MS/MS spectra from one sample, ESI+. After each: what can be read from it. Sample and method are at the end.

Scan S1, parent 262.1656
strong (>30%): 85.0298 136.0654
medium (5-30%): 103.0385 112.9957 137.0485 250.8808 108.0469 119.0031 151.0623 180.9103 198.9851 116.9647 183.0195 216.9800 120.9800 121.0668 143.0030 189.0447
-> Best ion formula, uncertain: C12H24NO5+. A better scan would help confirm this. Much of the strong signal is not assigned to this ion. Observed at 41 s.

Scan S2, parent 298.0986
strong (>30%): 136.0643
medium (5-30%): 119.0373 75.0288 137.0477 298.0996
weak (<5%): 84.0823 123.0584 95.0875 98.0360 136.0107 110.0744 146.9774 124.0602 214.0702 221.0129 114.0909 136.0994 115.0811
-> [M+H]+ of C11H15N5O3S, probably 5'-methylthioadenosine, CSCC1OC(n2cnc3c(N)ncnc32)C(O)C1O. Estimated probability 0.80. Observed at 136 s.
Ranked candidates for C11H15N5O3S [M+H]+: 5'-methylthioadenosine, CSCC1OC(n2cnc3c(N)ncnc32)C(O)C1O, p=80%; not listed, p=20%

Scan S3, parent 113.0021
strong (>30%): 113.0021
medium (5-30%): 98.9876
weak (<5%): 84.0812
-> Reads as inorganic or metal-containing ion. A better scan would help confirm this. Estimated probability 0.70. Observed at 30 s.

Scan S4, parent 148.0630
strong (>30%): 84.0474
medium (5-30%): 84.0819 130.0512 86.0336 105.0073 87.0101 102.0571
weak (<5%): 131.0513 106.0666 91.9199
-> Losses from the precursor: H2O to 130.0512, CH2O2 + H2O to 84.0474. Fragments with one fitting formula: 84.0819 C5H10N+. No formula scored well. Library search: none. Observed at 31 s.

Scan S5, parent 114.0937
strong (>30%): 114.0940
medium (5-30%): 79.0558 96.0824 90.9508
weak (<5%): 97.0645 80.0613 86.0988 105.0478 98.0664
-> Losses from the precursor: H2O to 96.0824, CO to 86.0988, H2O + NH3 to 79.0558. Fragments with one fitting formula: 96.0824 C6H10N+. No formula scored well. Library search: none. Observed at 137 s.

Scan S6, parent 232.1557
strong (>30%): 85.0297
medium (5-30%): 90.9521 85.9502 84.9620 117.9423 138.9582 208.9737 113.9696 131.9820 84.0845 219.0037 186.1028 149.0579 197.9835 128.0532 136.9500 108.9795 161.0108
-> Composition C11H22NO4+; not identified further. A better scan would help confirm this. Estimated probability 0.96. Observed at 68 s.

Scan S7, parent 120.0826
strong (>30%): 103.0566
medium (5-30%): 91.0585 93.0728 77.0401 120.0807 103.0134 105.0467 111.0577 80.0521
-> Losses from the precursor: NH3 to 103.0566, HCN to 93.0728. No formula scored well. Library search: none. Observed at 35 s.

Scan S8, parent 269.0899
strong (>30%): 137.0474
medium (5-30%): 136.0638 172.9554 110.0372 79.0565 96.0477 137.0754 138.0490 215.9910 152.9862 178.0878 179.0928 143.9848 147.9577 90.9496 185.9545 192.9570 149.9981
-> Losses from the precursor: C5H8O4 to 137.0474. Ion C10H13N4O5+, likely [M+H]+ of C10H12N4O5; structure open. Estimated probability 0.89. Observed at 66 s.
Ranked candidates for C10H12N4O5 [M+H]+: Allopurinol riboside, OCC1OC(n2ncc3c(O)ncnc32)C(O)C1O, p=33%; Inosine, O=c1nc[nH]c2c1ncn2C1OC(CO)C(O)C1O, p=7%; not listed, p=60%

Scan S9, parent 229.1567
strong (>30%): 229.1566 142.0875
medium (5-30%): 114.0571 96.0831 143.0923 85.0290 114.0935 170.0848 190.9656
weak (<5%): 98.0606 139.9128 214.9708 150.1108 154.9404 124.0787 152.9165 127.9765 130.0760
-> Ion C11H21N2O3+, likely [M+H]+ of C11H20N2O3; structure open. A better scan would help confirm this. Estimated probability 0.75. Observed at 52 s.

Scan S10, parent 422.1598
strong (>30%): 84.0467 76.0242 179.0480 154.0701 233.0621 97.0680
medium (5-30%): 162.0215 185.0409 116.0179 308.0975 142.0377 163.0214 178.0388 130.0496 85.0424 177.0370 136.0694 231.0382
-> Assigned ions: 308.0975 C15H18NO4S+, 233.0621 C13H13O2S+, 162.0215 C5H8NO3S+, 116.0179 C4H6NOS+. Best ion formula, uncertain: C16H28N3O8S+. Estimated probability 0.56. Observed at 135 s.

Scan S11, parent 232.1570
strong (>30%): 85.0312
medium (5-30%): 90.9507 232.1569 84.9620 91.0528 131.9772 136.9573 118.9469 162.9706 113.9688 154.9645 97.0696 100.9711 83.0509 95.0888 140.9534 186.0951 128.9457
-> Composition C11H22NO4+; not identified further. A better scan would help confirm this. Much of the strong signal is not assigned to this ion. Observed at 100 s.

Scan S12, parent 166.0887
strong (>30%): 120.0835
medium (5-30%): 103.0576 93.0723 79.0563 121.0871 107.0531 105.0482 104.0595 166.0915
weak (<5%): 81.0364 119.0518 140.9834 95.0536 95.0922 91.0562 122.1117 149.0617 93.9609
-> Losses from the precursor: CH2O2 to 120.0835. Candidate ion formulas, none certain: C6H16NO2S+ 0.12. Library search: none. Observed at 30 s.

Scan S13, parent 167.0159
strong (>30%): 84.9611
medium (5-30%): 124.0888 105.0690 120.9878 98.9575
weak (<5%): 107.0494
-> Reads as inorganic or metal-containing ion. A better scan would help confirm this. Estimated probability 0.67. Observed at 115 s.

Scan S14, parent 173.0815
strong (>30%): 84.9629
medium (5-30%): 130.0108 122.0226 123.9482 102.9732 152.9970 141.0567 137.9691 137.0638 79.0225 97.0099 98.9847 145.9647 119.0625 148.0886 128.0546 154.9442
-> Reads as inorganic or metal-containing ion. A better scan would help confirm this. Estimated probability 0.75. Observed at 55 s.

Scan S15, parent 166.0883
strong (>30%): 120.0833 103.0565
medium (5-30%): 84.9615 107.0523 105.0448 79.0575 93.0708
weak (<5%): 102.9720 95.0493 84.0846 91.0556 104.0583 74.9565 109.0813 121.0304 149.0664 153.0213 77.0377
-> Losses from the precursor: CH2O2 to 120.0833. Fragments with one fitting formula: 93.0708 C7H9+. Candidate ion formulas, none certain: C6H16NO2S+ 0.11. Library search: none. Observed at 64 s.

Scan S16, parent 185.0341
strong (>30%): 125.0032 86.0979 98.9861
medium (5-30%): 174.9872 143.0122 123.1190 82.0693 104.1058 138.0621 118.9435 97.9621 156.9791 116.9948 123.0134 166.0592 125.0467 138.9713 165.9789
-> No formula scored well. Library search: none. Observed at 24 s.

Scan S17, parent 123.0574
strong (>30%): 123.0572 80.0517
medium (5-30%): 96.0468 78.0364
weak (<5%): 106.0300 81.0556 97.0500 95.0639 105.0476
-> Best ion formula, uncertain: C4H12O2P+. Possibly formed in the source. Much of the strong signal is not assigned to this ion. Observed at 23 s.

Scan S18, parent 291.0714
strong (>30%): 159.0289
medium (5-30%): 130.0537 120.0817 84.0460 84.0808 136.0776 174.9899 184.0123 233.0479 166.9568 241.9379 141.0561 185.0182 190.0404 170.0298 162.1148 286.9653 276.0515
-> Losses from the precursor: C5H8O4 to 159.0289. Tentatively Inosine, O=c1nc[nH]c2c1ncn2C1OC(CO)C(O)C1O (C10H12N4O5, [M+Na]+). A better scan would help confirm this. Estimated probability 0.69. Observed at 22 s.
Ranked candidates for C10H12N4O5 [M+Na]+: Inosine, O=c1nc[nH]c2c1ncn2C1OC(CO)C(O)C1O, p=69%; Allopurinol riboside, OCC1OC(n2ncc3c(O)ncnc32)C(O)C1O, p=4%; not listed, p=27%

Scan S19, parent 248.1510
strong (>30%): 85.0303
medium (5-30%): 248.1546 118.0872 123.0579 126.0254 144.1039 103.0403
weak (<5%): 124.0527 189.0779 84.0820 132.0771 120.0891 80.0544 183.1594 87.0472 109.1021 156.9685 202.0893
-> Best ion formula, uncertain: C11H22NO5+. A better scan would help confirm this. Much of the strong signal is not assigned to this ion. Observed at 23 s.

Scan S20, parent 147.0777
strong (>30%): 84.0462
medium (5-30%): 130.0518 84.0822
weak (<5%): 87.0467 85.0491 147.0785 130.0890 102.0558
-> Losses from the precursor: NH3 to 130.0518. Composition C5H11N2O3+; not identified further. A better scan would help confirm this. Much of the strong signal is not assigned to this ion. Observed at 21 s.

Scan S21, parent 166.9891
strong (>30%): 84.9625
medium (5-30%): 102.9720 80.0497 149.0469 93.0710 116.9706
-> Reads as inorganic or metal-containing ion. A better scan would help confirm this. Estimated probability 0.77. Observed at 121 s.

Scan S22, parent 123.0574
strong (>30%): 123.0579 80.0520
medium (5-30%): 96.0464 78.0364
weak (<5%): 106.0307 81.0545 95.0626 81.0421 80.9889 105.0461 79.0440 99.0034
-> Losses from the precursor: HCN to 96.0464, HNCO to 80.0520. No formula scored well. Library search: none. Observed at 55 s.

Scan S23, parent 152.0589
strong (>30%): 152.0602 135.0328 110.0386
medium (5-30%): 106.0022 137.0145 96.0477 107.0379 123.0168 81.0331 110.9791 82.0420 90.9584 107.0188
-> Losses from the precursor: NH3 to 135.0328, CH3NO to 107.0379. No formula scored well. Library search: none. Observed at 43 s.

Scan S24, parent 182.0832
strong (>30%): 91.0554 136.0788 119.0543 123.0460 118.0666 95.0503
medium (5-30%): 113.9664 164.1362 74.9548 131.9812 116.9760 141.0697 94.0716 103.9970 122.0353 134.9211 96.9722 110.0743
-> Losses from the precursor: CH2O2 to 136.0788, CH2O2 + H2O to 118.0666. Composition C9H12NO3+; not identified further. A better scan would help confirm this. Much of the strong signal is not assigned to this ion. Observed at 33 s.

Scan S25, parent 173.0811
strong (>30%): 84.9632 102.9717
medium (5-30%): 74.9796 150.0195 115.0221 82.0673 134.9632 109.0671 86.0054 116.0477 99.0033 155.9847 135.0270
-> Best ion formula, uncertain: C8H13O4+. Much of the strong signal is not assigned to this ion. Observed at 90 s.

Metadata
Organism or sample type: Mus musculus
Instrument: maXis
Study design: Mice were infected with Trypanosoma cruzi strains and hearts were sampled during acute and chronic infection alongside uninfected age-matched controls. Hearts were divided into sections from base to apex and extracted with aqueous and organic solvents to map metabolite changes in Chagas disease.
Health: acute Trypanosoma cruzi infection (Chagas disease)
Material: heart tissue
Title: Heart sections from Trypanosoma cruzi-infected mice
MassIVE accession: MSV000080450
